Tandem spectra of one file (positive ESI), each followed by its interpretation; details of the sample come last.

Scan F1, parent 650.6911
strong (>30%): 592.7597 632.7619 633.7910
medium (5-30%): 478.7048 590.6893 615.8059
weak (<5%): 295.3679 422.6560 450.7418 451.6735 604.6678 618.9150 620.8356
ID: Reads as inorganic or metal-containing ion. Confidence 0.65. Eluted at 4124 s.

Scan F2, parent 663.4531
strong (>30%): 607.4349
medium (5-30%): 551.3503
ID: Ion formula C42H64O4P+; adduct and structure open. A better scan would help confirm this. Some main peaks are unassigned, so the spectrum may be mixed. Eluted at 4168 s.

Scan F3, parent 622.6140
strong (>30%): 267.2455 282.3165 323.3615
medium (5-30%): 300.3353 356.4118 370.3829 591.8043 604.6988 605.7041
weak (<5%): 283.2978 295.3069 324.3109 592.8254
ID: Tentative composition C40H80NO3+. A better scan would help confirm this. Eluted at 4157 s.

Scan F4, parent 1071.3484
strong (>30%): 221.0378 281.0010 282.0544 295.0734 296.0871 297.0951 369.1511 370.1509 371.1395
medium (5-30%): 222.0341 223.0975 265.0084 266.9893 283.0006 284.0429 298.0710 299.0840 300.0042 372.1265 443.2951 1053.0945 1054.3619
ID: Reads as siloxane background ion. A better scan would help confirm this. Confidence 0.93. Eluted at 4145 s.

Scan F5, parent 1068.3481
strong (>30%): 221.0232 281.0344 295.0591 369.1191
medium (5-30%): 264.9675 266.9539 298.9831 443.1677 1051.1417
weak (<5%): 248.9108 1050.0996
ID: Reads as siloxane background ion. A better scan would help confirm this. Confidence 0.93. Eluted at 4144 s.

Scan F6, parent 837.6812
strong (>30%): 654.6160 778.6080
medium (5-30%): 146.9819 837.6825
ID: Likely the lipid SM 42:1;O2 (C47H95N2O6P, [M+Na]+). Confidence 0.80. Eluted at 4147 s.
Fragment ions: 837.6825 C47H95N2NaO6P+ (precursor); 778.6080 C44H86NNaO6P+; 146.9819 C2H5NaO4P+

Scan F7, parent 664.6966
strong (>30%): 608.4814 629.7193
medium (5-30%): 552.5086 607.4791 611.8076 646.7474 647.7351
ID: Tentative composition C44H90NO2+. A better scan would help confirm this. Some main peaks are unassigned, so the spectrum may be mixed. Eluted at 4125 s.

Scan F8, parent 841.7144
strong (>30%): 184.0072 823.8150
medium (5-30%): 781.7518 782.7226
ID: Likely the lipid SM 44:2;O2 (C49H97N2O6P, [M+H]+). A better scan would help confirm this. Confidence 0.89. Eluted at 4139 s.

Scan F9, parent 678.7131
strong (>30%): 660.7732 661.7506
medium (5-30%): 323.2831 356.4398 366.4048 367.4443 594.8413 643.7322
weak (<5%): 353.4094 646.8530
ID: Tentative composition C45H92NO2+. A better scan would help confirm this. Eluted at 4132 s.

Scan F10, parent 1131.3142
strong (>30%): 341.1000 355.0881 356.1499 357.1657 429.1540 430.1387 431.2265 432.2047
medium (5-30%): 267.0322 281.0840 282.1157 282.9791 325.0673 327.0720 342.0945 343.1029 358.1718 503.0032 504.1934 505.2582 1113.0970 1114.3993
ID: Reads as siloxane background ion. A better scan would help confirm this. Confidence 0.93. Eluted at 4151 s.

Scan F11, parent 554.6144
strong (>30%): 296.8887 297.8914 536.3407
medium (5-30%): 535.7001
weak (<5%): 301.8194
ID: Reads as inorganic or metal-containing ion. Confidence 0.65. Eluted at 4172 s.

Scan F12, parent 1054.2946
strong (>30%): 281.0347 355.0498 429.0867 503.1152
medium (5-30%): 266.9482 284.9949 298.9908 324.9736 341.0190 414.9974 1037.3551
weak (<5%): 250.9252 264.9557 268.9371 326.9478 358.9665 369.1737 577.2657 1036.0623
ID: Reads as siloxane background ion. A better scan would help confirm this. Confidence 0.93. Eluted at 4108 s.

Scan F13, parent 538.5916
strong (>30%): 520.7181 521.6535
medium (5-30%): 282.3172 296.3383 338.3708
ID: Ion formula C36H76NO+; adduct and structure open. A better scan would help confirm this. Eluted at 4121 s.

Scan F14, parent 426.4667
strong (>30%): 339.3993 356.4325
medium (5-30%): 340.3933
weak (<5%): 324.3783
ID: Tentative composition C28H60NO+. Eluted at 4112 s.

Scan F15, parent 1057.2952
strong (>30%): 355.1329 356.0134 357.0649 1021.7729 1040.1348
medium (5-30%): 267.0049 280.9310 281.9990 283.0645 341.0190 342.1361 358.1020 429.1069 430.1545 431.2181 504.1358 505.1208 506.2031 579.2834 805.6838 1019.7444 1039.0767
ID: Reads as siloxane background ion. A better scan would help confirm this. Confidence 0.93. Eluted at 4115 s.

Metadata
Species: Homo sapiens
Instrument: LTQ Orbitrap Velos
Preparation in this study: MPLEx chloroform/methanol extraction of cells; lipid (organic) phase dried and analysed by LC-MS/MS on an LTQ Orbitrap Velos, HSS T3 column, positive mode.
Treatment: mock infection (no virus)
Method: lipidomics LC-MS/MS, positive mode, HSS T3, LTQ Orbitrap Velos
Material: primary lung fibroblasts
Time: 24 h
Study: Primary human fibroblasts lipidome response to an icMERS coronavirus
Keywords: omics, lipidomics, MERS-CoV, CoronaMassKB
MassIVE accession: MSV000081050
